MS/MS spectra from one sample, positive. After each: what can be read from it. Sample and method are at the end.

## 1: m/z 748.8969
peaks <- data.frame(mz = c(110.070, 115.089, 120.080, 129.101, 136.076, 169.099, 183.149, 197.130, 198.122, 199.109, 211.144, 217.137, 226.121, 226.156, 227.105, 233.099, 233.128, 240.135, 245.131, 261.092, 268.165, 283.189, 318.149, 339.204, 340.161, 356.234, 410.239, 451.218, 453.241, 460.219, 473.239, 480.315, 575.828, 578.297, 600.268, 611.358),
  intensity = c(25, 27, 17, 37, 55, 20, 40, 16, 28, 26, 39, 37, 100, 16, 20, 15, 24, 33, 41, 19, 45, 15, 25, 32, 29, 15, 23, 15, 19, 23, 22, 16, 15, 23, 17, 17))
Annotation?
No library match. No confident formula. Low-mass fragments fit 136.076 C8H10NO+, 120.080 C8H10N+. tR 4.6 min.

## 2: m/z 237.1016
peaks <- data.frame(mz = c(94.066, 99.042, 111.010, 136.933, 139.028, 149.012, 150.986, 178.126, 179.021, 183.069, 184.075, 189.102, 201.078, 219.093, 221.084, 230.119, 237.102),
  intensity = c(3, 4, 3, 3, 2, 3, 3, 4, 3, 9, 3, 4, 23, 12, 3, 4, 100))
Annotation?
Ion formula probably C15H13N2O+. A better scan would help confirm this. tR 5.2 min.

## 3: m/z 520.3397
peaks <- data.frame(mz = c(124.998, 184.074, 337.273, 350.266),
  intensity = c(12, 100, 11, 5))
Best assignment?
Likely the lipid LPC 18:2 (C26H50NO7P, [M+H]+). tR 6.2 min.
Peaks: 184.074: C5H15NO4P+; 337.273: C21H37O3+ loss of C5H14NO4P

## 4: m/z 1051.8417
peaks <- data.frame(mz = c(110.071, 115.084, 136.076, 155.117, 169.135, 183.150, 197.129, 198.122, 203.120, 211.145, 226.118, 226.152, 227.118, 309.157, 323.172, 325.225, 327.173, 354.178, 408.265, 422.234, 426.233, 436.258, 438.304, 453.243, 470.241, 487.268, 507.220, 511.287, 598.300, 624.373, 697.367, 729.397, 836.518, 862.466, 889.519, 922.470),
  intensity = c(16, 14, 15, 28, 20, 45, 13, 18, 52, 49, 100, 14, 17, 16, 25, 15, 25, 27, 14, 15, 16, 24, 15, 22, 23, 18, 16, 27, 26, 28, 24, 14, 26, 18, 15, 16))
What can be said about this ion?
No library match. No confident formula. Low-mass fragments fit 136.076 C8H10NO+, 110.071 C5H8N3+. tR 5.2 min.

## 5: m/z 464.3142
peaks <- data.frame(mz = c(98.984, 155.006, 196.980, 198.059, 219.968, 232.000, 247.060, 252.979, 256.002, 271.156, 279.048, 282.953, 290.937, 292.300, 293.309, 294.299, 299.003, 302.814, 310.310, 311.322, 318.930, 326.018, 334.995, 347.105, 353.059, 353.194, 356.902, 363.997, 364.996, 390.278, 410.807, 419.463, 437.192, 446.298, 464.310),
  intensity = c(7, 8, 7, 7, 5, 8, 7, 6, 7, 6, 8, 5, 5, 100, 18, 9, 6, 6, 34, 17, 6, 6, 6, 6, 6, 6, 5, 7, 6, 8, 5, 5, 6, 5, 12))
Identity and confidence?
Likely the lipid LPE O-18:2 (C23H46NO6P, [M+H]+). tR 6.8 min.
Peaks: 98.984: H4O4P+; 292.300: C20H38N+ loss of C3H9O6P; 310.310: C20H40NO+ loss of C3H7O5P; 390.278: C20H41NO4P+ loss of C3H6O2; 464.310: C23H47NO6P+ (precursor)

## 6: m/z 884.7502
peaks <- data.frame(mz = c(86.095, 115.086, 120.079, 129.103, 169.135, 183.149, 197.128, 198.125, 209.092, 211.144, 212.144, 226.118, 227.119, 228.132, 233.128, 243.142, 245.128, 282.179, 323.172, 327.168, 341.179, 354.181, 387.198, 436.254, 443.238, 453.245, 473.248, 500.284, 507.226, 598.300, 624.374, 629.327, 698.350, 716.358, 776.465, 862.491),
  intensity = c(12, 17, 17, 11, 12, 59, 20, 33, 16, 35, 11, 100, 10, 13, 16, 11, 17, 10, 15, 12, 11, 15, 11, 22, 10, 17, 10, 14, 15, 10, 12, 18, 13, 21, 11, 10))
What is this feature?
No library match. No confident formula. Low-mass fragments fit 115.086 C5H11N2O+. tR 4.9 min.

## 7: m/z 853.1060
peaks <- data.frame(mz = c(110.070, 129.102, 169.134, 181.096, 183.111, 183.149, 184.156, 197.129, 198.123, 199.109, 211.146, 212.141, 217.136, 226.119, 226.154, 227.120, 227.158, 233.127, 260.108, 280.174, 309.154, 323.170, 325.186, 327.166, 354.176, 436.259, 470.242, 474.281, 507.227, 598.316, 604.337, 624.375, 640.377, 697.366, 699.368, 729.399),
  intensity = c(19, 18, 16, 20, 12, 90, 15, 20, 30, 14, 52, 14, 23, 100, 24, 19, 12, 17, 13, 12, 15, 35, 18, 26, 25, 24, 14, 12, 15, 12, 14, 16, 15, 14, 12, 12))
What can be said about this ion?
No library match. No confident formula. Low-mass fragments fit 169.134 C9H17N2O+. tR 5.1 min.

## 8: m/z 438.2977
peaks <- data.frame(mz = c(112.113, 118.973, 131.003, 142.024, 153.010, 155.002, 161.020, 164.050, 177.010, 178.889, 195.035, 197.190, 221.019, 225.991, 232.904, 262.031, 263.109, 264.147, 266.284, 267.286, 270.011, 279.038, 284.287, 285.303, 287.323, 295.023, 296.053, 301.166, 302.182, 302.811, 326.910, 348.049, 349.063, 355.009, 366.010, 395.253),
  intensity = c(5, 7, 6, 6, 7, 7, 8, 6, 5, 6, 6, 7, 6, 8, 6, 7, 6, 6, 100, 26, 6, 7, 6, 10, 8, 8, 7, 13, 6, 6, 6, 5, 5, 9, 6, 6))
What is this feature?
Ion formula probably C21H45NO6P+. tR 6.7 min.
Peaks: 112.113: C7H14N+; 197.190: C13H25O+; 266.284: C18H36N+ loss of C3H9O6P

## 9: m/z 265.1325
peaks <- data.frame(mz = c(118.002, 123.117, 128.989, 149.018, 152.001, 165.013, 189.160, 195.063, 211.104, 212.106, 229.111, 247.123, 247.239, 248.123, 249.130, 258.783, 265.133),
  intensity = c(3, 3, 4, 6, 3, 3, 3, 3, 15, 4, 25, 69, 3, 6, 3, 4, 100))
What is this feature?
Ion formula probably C17H17N2O+. A better scan would help confirm this. tR 6.1 min.
Peaks: 247.123: C17H15N2+ loss of H2O; 265.133: C17H17N2O+ (precursor)

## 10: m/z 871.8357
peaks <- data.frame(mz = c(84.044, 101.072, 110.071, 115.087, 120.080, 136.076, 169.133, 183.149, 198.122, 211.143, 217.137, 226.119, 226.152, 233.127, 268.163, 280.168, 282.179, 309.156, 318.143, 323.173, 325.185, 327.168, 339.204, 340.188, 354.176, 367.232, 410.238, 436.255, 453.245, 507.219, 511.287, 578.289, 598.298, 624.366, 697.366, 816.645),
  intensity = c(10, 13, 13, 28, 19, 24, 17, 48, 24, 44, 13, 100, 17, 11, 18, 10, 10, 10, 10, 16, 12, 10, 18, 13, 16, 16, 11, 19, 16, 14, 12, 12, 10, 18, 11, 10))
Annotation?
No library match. No confident formula. Low-mass fragments fit 136.076 C8H10NO+, 115.087 C5H11N2O+, 101.072 C4H9N2O+, 84.044 C4H6NO+. tR 5.1 min.

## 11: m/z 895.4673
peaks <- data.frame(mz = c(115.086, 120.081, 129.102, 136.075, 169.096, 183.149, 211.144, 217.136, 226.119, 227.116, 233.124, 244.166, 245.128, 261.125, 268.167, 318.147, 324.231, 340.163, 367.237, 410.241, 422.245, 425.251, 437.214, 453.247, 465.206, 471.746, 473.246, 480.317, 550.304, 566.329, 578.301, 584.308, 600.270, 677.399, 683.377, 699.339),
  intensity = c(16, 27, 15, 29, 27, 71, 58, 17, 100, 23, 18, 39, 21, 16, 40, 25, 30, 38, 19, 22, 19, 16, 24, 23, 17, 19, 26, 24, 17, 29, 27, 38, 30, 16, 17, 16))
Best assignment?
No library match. No confident formula. Low-mass fragments fit 129.102 C6H13N2O+, 120.081 C8H10N+, 115.086 C5H11N2O+. tR 4.8 min.

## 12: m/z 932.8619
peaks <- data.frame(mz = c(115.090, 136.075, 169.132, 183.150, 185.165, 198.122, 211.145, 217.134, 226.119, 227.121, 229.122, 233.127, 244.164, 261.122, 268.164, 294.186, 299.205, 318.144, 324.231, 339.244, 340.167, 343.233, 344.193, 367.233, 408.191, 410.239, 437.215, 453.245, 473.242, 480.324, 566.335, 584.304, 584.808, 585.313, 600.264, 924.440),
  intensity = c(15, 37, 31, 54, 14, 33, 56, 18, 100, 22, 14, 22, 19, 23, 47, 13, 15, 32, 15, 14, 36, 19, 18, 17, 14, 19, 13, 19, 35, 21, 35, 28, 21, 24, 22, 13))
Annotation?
Ion formula probably C59H114NO6+. A better scan would help confirm this. Much of the strong signal is not assigned to this ion. tR 4.9 min.

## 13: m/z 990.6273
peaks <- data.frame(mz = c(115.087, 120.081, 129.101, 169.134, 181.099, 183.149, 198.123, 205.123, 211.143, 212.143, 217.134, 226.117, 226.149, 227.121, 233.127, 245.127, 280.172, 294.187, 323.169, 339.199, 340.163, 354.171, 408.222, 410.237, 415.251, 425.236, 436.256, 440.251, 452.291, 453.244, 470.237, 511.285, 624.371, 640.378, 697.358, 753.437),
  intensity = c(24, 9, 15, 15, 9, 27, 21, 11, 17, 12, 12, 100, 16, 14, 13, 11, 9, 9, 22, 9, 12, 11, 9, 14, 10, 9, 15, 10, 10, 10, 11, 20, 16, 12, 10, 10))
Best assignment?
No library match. No confident formula. Low-mass fragments fit 169.134 C9H17N2O+, 120.081 C8H10N+, 115.087 C5H11N2O+. tR 5.4 min.

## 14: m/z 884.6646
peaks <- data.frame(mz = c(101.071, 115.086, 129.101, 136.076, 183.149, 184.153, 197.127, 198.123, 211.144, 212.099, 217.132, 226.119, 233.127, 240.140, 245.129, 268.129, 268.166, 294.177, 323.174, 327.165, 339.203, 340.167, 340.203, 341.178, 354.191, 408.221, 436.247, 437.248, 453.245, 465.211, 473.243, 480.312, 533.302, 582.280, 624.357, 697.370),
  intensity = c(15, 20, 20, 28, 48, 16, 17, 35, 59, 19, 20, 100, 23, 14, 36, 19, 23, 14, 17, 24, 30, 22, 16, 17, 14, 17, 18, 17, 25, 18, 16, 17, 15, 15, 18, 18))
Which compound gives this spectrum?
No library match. No confident formula. Low-mass fragments fit 136.076 C8H10NO+, 101.071 C4H9N2O+. tR 5.2 min.

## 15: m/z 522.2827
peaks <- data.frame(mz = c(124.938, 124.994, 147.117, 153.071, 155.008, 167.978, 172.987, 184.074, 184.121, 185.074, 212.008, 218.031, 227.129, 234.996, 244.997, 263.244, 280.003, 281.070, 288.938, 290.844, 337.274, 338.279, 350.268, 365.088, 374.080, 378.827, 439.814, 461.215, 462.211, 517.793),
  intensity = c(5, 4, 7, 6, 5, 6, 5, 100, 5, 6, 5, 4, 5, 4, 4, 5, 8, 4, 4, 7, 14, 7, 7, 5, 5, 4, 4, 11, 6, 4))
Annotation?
Ion formula probably C24H45NO9P+. tR 6.3 min.
Peaks: 147.117: C11H15+; 153.071: C12H9+; 184.074: C5H15NO4P+; 337.274: C21H37O3+ loss of C3H8NO6P; 350.268: C21H36NO3+ loss of C3H9O6P; 461.215: C21H36NO8P+•

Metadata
Organism: Homo sapiens
Mass spectrometer: maXis
Study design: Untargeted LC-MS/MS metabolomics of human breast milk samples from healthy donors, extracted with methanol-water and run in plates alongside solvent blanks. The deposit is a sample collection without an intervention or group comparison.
Extract: methanol-water (4:1)
Material: breast milk
Method: positive ESI, C18 RP-UPLC, maXis Impact, 10 uL injection
Clinical group: healthy
